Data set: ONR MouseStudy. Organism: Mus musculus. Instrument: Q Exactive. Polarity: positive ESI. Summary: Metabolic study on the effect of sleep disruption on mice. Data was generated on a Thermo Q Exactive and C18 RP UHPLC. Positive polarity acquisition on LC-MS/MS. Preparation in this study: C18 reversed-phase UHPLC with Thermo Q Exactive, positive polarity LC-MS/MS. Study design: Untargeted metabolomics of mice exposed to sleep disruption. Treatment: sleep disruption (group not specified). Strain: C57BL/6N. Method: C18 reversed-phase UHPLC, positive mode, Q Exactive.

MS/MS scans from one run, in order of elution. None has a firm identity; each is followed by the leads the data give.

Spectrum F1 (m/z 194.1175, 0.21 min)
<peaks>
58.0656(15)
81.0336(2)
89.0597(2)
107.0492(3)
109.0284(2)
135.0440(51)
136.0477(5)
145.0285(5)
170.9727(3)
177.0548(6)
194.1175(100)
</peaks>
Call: [M]+ of C11H16NO2; best candidate, uncertain: (4-carboxyphenyl)methyl-trimethylazanium, C[N+](C)(C)Cc1ccc(C(=O)O)cc1. (p = 0.55).
Possible structures for C11H16NO2 [M]+ (probability): (4-carboxyphenyl)methyl-trimethylazanium, C[N+](C)(C)Cc1ccc(C(=O)O)cc1, p=0.55; (3-carboxyphenyl)methyl-trimethylazanium, C[N+](C)(C)Cc1cccc(C(=O)O)c1, p=0.06; something else, p=0.39

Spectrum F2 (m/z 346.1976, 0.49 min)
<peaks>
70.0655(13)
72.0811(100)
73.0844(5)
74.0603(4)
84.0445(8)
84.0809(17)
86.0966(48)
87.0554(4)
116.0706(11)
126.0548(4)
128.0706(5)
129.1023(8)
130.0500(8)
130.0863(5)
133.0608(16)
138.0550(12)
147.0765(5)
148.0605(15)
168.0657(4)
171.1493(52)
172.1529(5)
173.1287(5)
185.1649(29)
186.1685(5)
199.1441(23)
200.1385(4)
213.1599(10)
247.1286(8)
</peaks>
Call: Main product ions: 185.1649 C10H21N2O+, 171.1493 C9H19N2O+, 86.0966 C5H12N+, 72.0811 C4H10N+. Tentatively Val-Val-Glu, CC(C)C(N)C(=O)NC(C(=O)NC(CCC(=O)O)C(=O)O)C(C)C or a related isomer (C15H27N3O6, [M+H]+). (p = 0.51).
Possible structures for C15H27N3O6 [M+H]+ (probability): Val-Val-Glu, CC(C)C(N)C(=O)NC(C(=O)NC(CCC(=O)O)C(=O)O)C(C)C, p=0.42; Val-Glu-Val, CC(C)C(N)C(=O)NC(CCC(=O)O)C(=O)NC(C(=O)O)C(C)C, p=0.03; something else, p=0.55

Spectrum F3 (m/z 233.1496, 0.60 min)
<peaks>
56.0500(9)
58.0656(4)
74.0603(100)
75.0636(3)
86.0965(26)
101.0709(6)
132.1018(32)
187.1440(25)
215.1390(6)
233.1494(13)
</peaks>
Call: Likely formula C10H20N2O4 ([M+H]+, ion C10H21N2O4+). (p = 0.99).
Possible structures for C10H20N2O4 [M+H]+ (probability): Threonylleucine, CC(C)CC(NC(=O)C(N)C(C)O)C(=O)O, p=0.30; Thr-Ile, CCC(C)C(NC(=O)C(N)C(C)O)C(=O)O, p=0.10; something else, p=0.60

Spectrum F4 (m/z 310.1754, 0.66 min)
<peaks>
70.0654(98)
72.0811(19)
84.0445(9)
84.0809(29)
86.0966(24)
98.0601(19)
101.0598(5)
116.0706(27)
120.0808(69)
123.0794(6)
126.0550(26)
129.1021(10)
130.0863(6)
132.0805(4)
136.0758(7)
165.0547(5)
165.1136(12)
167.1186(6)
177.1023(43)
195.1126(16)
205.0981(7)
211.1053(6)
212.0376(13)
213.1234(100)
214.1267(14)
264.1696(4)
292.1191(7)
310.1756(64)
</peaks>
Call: Assigned ions: 213.1234 C10H17N2O3+, 120.0808 C8H10N+, 70.0654 C4H8N+. Tentatively Pro-Pro-Pro, O=C(O)C1CCCN1C(=O)C1CCCN1C(=O)C1CCCN1 or a related isomer (C15H23N3O4, [M+H]+). (p = 0.61).
Possible structures for C15H23N3O4 [M+H]+ (probability): Pro-Pro-Pro, O=C(O)C1CCCN1C(=O)C1CCCN1C(=O)C1CCCN1, p=0.61; something else, p=0.39

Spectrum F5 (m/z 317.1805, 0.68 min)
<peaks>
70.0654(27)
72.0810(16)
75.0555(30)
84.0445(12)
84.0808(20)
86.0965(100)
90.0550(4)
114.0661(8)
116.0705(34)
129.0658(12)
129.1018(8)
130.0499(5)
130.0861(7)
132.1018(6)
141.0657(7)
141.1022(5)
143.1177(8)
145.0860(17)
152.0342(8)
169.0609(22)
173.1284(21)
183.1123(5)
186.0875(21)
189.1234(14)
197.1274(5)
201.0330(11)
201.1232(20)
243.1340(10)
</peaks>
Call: Likely formula C13H24N4O5 ([M+H]+, ion C13H25N4O5+). (p = 0.82)

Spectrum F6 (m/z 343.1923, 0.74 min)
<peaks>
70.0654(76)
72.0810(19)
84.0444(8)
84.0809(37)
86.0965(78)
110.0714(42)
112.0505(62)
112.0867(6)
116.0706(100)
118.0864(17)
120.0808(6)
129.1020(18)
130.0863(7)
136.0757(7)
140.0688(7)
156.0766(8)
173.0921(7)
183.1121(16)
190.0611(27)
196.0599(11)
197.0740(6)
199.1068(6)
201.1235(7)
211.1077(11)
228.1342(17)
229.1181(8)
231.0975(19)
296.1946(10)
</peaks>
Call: Low-mass fragments fit 116.0706 C5H10NO2+, 86.0965 C5H12N+, 70.0654 C4H8N+.

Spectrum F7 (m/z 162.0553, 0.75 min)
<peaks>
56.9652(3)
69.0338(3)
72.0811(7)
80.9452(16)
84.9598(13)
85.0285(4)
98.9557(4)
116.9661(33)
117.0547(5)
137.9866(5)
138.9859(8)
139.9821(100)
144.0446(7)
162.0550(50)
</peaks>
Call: Best ion formula, uncertain: C9H8NO2+. Possibly formed in the source. Much of the strong signal is not assigned to this ion.

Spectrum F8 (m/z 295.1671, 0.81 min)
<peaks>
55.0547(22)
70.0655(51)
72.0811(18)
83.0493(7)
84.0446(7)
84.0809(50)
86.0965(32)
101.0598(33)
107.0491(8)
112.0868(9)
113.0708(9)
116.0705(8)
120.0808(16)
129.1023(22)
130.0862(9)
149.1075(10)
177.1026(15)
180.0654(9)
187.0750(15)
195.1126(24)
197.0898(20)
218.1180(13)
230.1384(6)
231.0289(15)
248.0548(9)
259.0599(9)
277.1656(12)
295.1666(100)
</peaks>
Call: Low-mass fragments fit 101.0598 C5H9O2+, 84.0809 C5H10N+, 70.0655 C4H8N+.

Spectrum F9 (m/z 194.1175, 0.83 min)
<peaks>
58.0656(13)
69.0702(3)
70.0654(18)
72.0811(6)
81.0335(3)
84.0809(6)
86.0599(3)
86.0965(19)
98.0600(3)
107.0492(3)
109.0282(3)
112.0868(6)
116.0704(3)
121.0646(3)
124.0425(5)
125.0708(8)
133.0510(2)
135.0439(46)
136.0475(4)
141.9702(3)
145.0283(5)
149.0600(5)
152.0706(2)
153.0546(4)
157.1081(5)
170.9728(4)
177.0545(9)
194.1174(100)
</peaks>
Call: Main product ions: 135.0439 C8H7O2+, 86.0965 C5H12N+, 70.0654 C4H8N+, 58.0656 C3H8N+. Likely formula C11H15NO2 ([M+H]+, ion C11H16NO2+). (p = 0.80)

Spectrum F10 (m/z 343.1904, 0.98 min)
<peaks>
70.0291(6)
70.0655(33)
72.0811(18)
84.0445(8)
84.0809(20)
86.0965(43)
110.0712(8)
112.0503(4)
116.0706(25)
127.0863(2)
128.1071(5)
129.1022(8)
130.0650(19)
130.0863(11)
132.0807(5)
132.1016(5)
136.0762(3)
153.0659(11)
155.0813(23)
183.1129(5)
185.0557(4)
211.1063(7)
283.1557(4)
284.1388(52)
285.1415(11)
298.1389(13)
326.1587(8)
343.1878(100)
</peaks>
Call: Low-mass fragments fit 116.0706 C5H10NO2+, 86.0965 C5H12N+, 70.0655 C4H8N+.

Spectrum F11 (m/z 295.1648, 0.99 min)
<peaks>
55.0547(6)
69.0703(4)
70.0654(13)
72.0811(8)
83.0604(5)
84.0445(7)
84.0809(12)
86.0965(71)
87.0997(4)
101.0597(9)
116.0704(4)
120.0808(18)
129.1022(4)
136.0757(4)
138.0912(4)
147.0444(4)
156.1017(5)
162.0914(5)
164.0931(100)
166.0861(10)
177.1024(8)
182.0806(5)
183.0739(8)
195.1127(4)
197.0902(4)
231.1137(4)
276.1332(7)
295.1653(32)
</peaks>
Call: Peaks explained: 120.0808 C8H10N+, 86.0965 C5H12N+, 84.0809 C5H10N+, 70.0654 C4H8N+. Composition C15H23N2O4+; not identified further. Class: Carboxylic acids and derivatives. (p = 1.00)

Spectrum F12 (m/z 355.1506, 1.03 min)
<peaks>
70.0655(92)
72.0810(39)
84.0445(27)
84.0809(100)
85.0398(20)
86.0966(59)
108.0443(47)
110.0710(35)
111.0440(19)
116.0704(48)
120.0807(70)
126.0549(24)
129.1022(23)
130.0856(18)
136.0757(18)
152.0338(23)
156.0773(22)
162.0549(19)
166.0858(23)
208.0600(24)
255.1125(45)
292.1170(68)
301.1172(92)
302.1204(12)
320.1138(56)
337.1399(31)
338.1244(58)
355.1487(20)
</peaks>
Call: Fragment formulas: 301.1172 C16H17N2O4+, 120.0807 C8H10N+, 84.0809 C5H10N+, 70.0655 C4H8N+. Likely formula C16H22N2O7 ([M+H]+, ion C16H23N2O7+). (p = 0.80)

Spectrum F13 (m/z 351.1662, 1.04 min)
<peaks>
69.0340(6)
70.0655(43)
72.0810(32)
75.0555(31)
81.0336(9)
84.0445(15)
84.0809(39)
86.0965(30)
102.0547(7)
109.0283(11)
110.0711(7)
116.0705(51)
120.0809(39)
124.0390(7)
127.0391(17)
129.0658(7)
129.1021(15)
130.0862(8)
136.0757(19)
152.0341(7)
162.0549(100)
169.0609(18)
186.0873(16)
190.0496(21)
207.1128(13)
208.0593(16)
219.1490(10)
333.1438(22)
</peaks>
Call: Tentatively Gly-Gln-Phe, NCC(=O)NC(CCC(N)=O)C(=O)NC(Cc1ccccc1)C(=O)O or a related isomer (C16H22N4O5, [M+H]+). A better scan would help confirm this. (p = 0.50).
Possible structures for C16H22N4O5 [M+H]+ (probability): Gly-Gln-Phe, NCC(=O)NC(CCC(N)=O)C(=O)NC(Cc1ccccc1)C(=O)O, p=0.33; Gly-Phe-Gln, NCC(=O)NC(Cc1ccccc1)C(=O)NC(CCC(N)=O)C(=O)O, p=0.03; something else, p=0.64

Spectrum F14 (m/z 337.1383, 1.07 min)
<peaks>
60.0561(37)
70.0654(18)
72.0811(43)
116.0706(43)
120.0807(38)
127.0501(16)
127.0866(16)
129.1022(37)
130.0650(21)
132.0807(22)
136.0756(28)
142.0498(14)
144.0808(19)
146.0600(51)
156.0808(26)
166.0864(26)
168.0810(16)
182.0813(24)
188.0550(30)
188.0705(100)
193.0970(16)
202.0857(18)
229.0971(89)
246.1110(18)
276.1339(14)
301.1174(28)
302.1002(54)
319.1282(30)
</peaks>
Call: Best ion formula, uncertain: C16H21N2O6+. A better scan would help confirm this. (p = 0.72)

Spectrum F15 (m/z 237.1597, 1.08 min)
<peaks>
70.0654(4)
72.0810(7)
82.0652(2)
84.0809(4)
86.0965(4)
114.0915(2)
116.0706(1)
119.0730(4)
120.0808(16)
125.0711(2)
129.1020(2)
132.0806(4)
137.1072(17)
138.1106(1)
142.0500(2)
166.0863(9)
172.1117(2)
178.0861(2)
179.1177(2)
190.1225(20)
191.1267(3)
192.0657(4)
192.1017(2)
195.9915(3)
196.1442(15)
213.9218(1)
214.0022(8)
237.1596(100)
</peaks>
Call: Main product ions: 190.1225 C12H16NO+, 137.1072 C8H13N2+. Best ion formula, uncertain: C13H21N2O2+. (p = 0.84).
Possible structures for C13H20N2O2 [M+H]+ (probability): Levodropropizine, OCC(O)CN1CCN(c2ccccc2)CC1, p=0.26; something else, p=0.74
